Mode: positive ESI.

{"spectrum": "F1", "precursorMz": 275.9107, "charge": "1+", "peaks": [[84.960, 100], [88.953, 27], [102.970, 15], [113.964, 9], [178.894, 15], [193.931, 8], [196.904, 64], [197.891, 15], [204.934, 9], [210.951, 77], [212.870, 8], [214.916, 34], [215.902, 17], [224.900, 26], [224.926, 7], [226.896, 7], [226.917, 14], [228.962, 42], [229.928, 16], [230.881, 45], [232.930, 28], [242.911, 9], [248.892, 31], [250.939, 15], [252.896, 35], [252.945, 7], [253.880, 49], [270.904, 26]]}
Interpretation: Reads as inorganic or metal-containing ion. Estimated probability 0.80. It comes off at 502 s.

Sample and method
Source given for the study: environmental samples
Instrument: Q Exactive
Preparation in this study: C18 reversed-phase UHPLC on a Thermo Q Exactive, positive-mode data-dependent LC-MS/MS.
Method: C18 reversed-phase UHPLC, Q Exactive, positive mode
Data set: EMP 500 Metabolomics
Tags: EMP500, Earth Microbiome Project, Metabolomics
